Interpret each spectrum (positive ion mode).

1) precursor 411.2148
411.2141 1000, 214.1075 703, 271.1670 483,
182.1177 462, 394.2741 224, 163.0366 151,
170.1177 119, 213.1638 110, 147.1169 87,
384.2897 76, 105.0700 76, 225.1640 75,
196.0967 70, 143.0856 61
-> Ion formula probably C23H32NaO5+. RT 6.3 min.

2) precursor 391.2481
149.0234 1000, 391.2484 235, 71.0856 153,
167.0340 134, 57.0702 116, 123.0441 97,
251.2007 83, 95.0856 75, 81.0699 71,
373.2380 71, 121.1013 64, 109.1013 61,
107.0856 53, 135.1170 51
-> C23H35O5+; most likely C23H34O5 as [M+H]+. No structure assigned. Likely class: Prenol lipids. This scan alone may not settle the call. Confidence 0.83. RT 6.6 min.
Annotated peaks: 57.0702 C4H9+; 71.0856 C5H11+; 81.0699 C6H9+; 95.0856 C7H11+; 107.0856 C8H11+; 109.1013 C8H13+; 121.1013 C9H13+; 123.0441 C7H7O2+; 135.1170 C10H15+; 149.0234 C8H5O3+; 167.0340 C8H7O4+; 251.2007 C16H27O2+ (C7H8O3 lost); 373.2380 C23H33O4+ (H2O lost); 391.2484 C23H35O5+ (precursor)

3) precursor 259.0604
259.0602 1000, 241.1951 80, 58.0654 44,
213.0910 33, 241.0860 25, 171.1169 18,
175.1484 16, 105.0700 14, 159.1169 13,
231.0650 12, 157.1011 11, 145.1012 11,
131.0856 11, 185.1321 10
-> Composition C14H11O5+; not identified further. This scan alone may not settle the call. RT 6.3 min.

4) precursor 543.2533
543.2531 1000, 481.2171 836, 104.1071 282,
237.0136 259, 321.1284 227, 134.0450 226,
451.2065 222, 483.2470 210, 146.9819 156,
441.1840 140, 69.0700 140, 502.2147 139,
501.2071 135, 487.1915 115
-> Losses from the precursor: C3H6 to 501.2071, C4H8 to 487.1915. Fragments with one fitting formula: 104.1071 C5H14NO+, 69.0700 C5H9+. Possible markers: 104.1071 (choline). RT 6.3 min.

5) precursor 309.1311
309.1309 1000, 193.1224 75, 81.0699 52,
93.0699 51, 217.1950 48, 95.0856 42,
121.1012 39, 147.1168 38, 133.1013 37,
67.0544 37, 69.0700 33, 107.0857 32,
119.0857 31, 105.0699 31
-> Ion formula probably C14H22NaO6+. This scan alone may not settle the call. Confidence 0.69. RT 6.4 min.
Annotated peaks: 67.0544 C5H7+; 69.0700 C5H9+; 81.0699 C6H9+; 93.0699 C7H9+; 95.0856 C7H11+; 105.0699 C8H9+; 107.0857 C8H11+; 119.0857 C9H11+ (C5H11NaO6 lost); 121.1012 C9H13+ (C5H9NaO6 lost); 133.1013 C10H13+ (C4H9NaO6 lost); 147.1168 C11H15+ (C3H7NaO6 lost); 193.1224 C12H17O2+ (C2H5NaO4 lost); 309.1309 C14H22NaO6+ (precursor)

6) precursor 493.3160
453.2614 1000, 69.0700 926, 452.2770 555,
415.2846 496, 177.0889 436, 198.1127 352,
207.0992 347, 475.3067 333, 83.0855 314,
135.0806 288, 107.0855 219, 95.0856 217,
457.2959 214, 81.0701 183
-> Ion formula probably C28H45O7+. Confidence 0.78. RT 6.5 min.
Annotated peaks: 69.0700 C5H9+; 81.0701 C6H9+; 83.0855 C6H11+; 95.0856 C7H11+; 107.0855 C8H11+; 135.0806 C9H11O+; 415.2846 C26H39O4+ (C2H6O3 lost); 452.2770 C25H40O7+•; 457.2959 C28H41O5+ (2 H2O lost); 475.3067 C28H43O6+ (H2O lost)

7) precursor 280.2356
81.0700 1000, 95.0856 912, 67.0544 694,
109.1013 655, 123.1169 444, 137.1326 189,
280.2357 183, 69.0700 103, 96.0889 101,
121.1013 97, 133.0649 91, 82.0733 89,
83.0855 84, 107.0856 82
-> Composition C18H31O2+; not identified further. Likely class: Fatty Acyls. The selected precursor is its M+1 isotope peak. Confidence 0.93. RT 6.3 min.

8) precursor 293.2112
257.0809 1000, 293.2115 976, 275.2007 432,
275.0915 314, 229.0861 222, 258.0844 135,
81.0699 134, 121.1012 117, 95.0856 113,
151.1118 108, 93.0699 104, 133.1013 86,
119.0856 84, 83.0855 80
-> Composition C18H29O3+; not identified further. RT 6.2 min.

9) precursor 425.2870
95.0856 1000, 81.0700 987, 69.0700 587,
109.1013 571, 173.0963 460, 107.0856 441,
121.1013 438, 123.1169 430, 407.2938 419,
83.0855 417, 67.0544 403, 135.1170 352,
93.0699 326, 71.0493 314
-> Fragments with one fitting formula: 135.1170 C10H15+, 123.1169 C9H15+, 121.1013 C9H13+, 109.1013 C8H13+, 107.0856 C8H11+, 95.0856 C7H11+, 93.0699 C7H9+, 83.0855 C6H11+, 81.0700 C6H9+, 71.0493 C4H7O+, 69.0700 C5H9+, 67.0544 C5H7+. RT 6.5 min.

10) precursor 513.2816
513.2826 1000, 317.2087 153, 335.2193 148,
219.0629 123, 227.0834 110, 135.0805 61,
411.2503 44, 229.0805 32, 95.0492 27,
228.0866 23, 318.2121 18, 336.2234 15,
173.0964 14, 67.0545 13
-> C28H42NaO7+; most likely C28H42O7 as [M+Na]+. No structure assigned. This scan alone may not settle the call. Confidence 0.70. RT 6.5 min.
Annotated peaks: 67.0545 C5H7+; 95.0492 C6H7O+; 135.0805 C9H11O+; 173.0964 C12H13O+; 219.0629 C10H12NaO4+; 317.2087 C18H30NaO3+ (C10H12O4 lost); 335.2193 C18H32NaO4+ (C10H10O3 lost); 411.2503 C24H36NaO4+ (C4H6O3 lost); 513.2826 C28H42NaO7+ (precursor)

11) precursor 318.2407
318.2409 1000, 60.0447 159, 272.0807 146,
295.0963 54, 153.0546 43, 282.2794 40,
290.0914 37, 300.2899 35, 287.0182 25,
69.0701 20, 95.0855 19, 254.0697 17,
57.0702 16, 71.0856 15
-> Composition C18H33NNaO2+; not identified further. Another ion of the same compound would help confirm this. RT 6.5 min.

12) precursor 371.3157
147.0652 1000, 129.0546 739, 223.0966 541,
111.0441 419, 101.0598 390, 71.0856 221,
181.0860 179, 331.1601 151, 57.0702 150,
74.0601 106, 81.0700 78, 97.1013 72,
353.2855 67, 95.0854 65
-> Likely Di(2-ethylhexyl) adipate, CCCCC(CC)COC(=O)CCCCC(=O)OCC(CC)CCCC (C22H42O4, [M+H]+). Confidence 0.84. RT 6.4 min.
Annotated peaks: 57.0702 C4H9+ (piece *CCCC); 71.0856 C5H11+; 81.0700 C6H9+; 95.0854 C7H11+; 97.1013 C7H13+; 101.0598 C5H9O2+; 111.0441 C6H7O2+; 129.0546 C6H9O3+; 147.0652 C6H11O4+
Chance of each structure for C22H42O4 [M+H]+: Di(2-ethylhexyl) adipate, CCCCC(CC)COC(=O)CCCCC(=O)OCC(CC)CCCC 84%; something else 16%

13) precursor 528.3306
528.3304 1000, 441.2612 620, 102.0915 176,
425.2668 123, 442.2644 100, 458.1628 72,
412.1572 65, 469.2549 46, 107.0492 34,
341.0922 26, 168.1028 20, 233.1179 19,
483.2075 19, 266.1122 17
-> Ion formula probably C31H46NO6+. This scan alone may not settle the call. RT 6.3 min.

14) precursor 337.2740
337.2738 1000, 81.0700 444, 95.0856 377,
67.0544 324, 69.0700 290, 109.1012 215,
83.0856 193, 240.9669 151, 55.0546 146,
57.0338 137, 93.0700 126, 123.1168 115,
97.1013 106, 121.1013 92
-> A weak lead: MG 18:2, C21H38O4, [M+H-H2O]+. Confidence 0.70. RT 6.5 min.
Annotated peaks: 55.0546 C4H7+; 57.0338 C3H5O+; 67.0544 C5H7+; 69.0700 C5H9+; 81.0700 C6H9+; 83.0856 C6H11+; 93.0700 C7H9+; 95.0856 C7H11+; 97.1013 C7H13+; 109.1012 C8H13+; 121.1013 C9H13+; 123.1168 C9H15+; 337.2738 C21H37O3+ (precursor)

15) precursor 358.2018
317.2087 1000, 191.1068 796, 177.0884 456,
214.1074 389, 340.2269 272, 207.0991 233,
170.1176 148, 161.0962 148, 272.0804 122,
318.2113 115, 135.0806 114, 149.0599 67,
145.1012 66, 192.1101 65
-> Composition C21H28NO4+; not identified further. Much of the strong signal is not assigned to this ion. RT 6.3 min.

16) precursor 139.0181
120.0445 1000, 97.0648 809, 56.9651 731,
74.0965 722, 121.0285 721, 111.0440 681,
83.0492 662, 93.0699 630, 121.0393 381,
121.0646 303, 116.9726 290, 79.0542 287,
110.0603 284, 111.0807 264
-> Reads as calcium adduct ion (CaC4H7N2O+). This scan alone may not settle the call. Confidence 0.77. RT 6.4 min.

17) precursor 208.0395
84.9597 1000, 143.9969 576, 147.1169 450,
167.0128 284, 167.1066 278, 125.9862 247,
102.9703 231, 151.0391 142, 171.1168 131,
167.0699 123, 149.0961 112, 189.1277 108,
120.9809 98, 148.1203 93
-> Likely inorganic or metal-containing ion. This scan alone may not settle the call. Confidence 0.78. RT 6.3 min.

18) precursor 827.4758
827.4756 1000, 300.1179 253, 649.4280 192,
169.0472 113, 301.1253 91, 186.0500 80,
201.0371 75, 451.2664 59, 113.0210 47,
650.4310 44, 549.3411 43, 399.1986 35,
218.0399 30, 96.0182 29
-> C41H72NaO15+; most likely C41H72O15 as [M+Na]+. No structure assigned. Likely class: Prenol lipids. Confidence 0.84. RT 6.2 min.
Annotated peaks: 113.0210 C3H6NaO3+; 169.0472 C6H10NaO4+; 201.0371 C6H10NaO6+; 301.1253 C12H22NaO7+; 399.1986 C18H32NaO8+; 451.2664 C23H40NaO7+; 649.4280 C35H62NaO9+ (C6H10O6 lost); 827.4756 C41H72NaO15+ (precursor)
Chance of each structure for C41H72O15 [M+Na]+: CCC(C)CC(C)C=C(C)C(OC1OC(CO)C(O)C(O)C1O)C(C)C=C(C)C(O)C(C)C=C(C)C(O)C(C)C=C(C)C(=O)OC(C(O)CO)C(O)C(O)CO 4%; CCC(C)CC(C)C=C(C)C(OC1OC(CO)C(O)C(O)C1O)C(C)C=C(C)C(O)C(C)C=C(C)C(O)C(C)C=C(C)C(=O)OC(CO)C(O)C(O)C(O)CO 4%; CCC(C)CC(C)C=C(C)C(OC1OC(CO)C(O)C(O)C1O)C(C)C=C(C)C(O)C(C)C=C(C)C(O)C(C)C=C(C)C(=O)OCC(O)C(O)C(O)C(O)CO 4%; something else 88%

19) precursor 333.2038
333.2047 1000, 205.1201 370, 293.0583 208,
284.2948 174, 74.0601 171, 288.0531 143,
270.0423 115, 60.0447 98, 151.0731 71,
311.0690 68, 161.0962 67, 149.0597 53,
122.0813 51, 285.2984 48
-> Ion formula probably C18H30NaO4+. This scan alone may not settle the call. RT 6.3 min.

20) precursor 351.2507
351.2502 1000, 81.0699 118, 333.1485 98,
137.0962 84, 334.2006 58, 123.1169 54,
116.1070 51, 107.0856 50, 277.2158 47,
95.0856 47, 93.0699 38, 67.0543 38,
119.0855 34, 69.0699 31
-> Fragments with one fitting formula: 137.0962 C9H13O+, 123.1169 C9H15+, 119.0855 C9H11+, 116.1070 C6H14NO+, 107.0856 C8H11+, 95.0856 C7H11+, 93.0699 C7H9+, 81.0699 C6H9+, 69.0699 C5H9+, 67.0543 C5H7+. RT 6.5 min.

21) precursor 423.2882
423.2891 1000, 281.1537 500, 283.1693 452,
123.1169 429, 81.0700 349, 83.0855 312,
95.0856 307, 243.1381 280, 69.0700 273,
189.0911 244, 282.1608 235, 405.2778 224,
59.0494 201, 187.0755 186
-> Ion formula probably C28H39O3+. Confidence 0.81. RT 6.3 min.
Annotated peaks: 59.0494 C3H7O+; 69.0700 C5H9+; 81.0700 C6H9+; 83.0855 C6H11+; 95.0856 C7H11+; 123.1169 C9H15+; 187.0755 C12H11O2+; 189.0911 C12H13O2+; 243.1381 C16H19O2+ (C12H20O lost); 281.1537 C19H21O2+ (C9H18O lost); 282.1608 C19H22O2+•; 283.1693 C19H23O2+ (C9H16O lost); 405.2778 C28H37O2+ (H2O lost); 423.2891 C28H39O3+ (precursor)

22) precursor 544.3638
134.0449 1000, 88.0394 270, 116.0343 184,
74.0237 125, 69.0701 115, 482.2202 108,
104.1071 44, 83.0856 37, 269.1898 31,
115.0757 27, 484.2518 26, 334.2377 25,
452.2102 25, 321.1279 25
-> Ion formula probably C32H50NO6+. This scan alone may not settle the call. Confidence 0.72. RT 6.3 min.
Annotated peaks: 69.0701 C5H9+; 74.0237 C2H4NO2+; 88.0394 C3H6NO2+; 104.1071 C5H14NO+; 116.0343 C4H6NO3+; 134.0449 C4H8NO4+

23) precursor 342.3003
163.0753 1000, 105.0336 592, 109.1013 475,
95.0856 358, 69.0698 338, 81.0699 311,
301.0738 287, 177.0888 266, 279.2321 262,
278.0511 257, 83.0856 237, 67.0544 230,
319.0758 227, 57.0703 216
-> Composition C20H40NO3+; not identified further. Confidence 0.98. RT 6.5 min.
Annotated peaks: 57.0703 C4H9+; 67.0544 C5H7+; 69.0698 C5H9+; 81.0699 C6H9+; 83.0856 C6H11+; 95.0856 C7H11+; 105.0336 C7H5O+; 109.1013 C8H13+; 279.2321 C18H31O2+ (C2H9NO lost)

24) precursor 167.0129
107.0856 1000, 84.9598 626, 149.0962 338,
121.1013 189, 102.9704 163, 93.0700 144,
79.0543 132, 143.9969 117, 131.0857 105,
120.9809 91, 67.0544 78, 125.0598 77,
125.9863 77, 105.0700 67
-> Likely inorganic or metal-containing ion. This scan alone may not settle the call. Confidence 0.78. RT 6.5 min.

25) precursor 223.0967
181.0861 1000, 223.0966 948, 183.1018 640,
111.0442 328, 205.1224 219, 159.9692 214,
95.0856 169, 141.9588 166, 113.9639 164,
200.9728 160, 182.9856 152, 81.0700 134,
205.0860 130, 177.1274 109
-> C12H15O4+; most likely C12H14O4 as [M+H]+. No structure assigned. Confidence 0.87. RT 6.3 min.
Annotated peaks: 81.0700 C6H9+ (C6H6O4 lost); 95.0856 C7H11+ (C5H4O4 lost); 111.0442 C6H7O2+ (C6H8O2 lost); 181.0861 C10H13O3+ (C2H2O lost); 205.0860 C12H13O3+ (H2O lost); 223.0966 C12H15O4+ (precursor)

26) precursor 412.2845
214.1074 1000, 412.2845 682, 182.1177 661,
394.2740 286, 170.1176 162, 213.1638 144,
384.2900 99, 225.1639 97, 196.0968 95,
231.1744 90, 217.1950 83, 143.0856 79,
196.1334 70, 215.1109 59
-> Composition C26H38NO3+; not identified further. Likely class: Prenol lipids. Confidence 0.99. RT 6.5 min.
Annotated peaks: 143.0856 C11H11+; 170.1176 C9H16NO2+; 182.1177 C10H16NO2+; 196.0968 C10H14NO3+; 196.1334 C11H18NO2+; 213.1638 C16H21+ (C10H17NO3 lost); 217.1950 C16H25+ (C10H13NO3 lost); 225.1639 C17H21+ (C9H17NO3 lost); 231.1744 C16H23O+ (C10H15NO2 lost); 384.2900 C25H38NO2+ (CO lost); 394.2740 C26H36NO2+ (H2O lost); 412.2845 C26H38NO3+ (precursor)

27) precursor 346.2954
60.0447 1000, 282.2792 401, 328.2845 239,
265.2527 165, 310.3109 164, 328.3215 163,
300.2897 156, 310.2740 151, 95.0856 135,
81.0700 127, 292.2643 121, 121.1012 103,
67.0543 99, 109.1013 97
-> Tentatively N-[(2S,3S,4R)-1,3,4-trihydroxyoctadecan-2-yl]formamide, CCCCCCCCCCCCCCC(O)C(O)C(CO)NC=O or a related isomer (C19H39NO4, [M+H]+). Confidence 0.51. RT 6.6 min.
Annotated peaks: 60.0447 C2H6NO+; 67.0543 C5H7+; 81.0700 C6H9+; 95.0856 C7H11+; 109.1013 C8H13+; 121.1012 C9H13+; 265.2527 C18H33O+ (CH7NO3 lost); 282.2792 C18H36NO+ (CH2O2 + H2O lost); 292.2643 C19H34NO+ (3 H2O lost); 300.2897 C18H38NO2+ (CH2O2 lost); 310.2740 C19H36NO2+ (2 H2O lost); 328.2845 C19H38NO3+ (H2O lost)
Chance of each structure for C19H39NO4 [M+H]+: N-[(2S,3S,4R)-1,3,4-trihydroxyoctadecan-2-yl]formamide, CCCCCCCCCCCCCCC(O)C(O)C(CO)NC=O 11%; something else 89%

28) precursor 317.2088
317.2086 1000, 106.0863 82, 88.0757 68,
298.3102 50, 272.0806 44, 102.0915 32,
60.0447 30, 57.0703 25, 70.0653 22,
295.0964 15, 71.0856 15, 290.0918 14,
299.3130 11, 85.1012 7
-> Fragments with one fitting formula: 106.0863 C4H12NO2+, 102.0915 C5H12NO+, 88.0757 C4H10NO+, 85.1012 C6H13+, 71.0856 C5H11+, 70.0653 C4H8N+, 60.0447 C2H6NO+, 57.0703 C4H9+. Possible markers: 70.0653 (proline immonium). RT 6.3 min.

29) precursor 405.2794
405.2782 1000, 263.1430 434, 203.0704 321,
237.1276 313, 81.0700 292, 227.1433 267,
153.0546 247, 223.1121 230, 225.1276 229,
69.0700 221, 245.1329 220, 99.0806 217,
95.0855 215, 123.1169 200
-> Ion formula probably C28H37O2+. Another ion of the same compound would help confirm this. Confidence 0.86. RT 6.3 min.
Annotated peaks: 69.0700 C5H9+; 81.0700 C6H9+; 95.0855 C7H11+; 99.0806 C6H11O+; 123.1169 C9H15+; 223.1121 C16H15O+ (C12H22O lost); 225.1276 C16H17O+ (C12H20O lost); 227.1433 C16H19O+ (C12H18O lost); 237.1276 C17H17O+ (C11H20O lost); 245.1329 C19H17+ (C9H20O2 lost); 263.1430 C19H19O+ (C9H18O lost); 405.2782 C28H37O2+ (precursor)

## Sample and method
Sample origin: Alternaria
Instrument: Q Exactive
Time: 3 weeks
Extract: ethyl acetate
Material: fungal culture extract
Method: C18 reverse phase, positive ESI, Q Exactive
Dataset: Chemical and Genetic Fungal Diversity
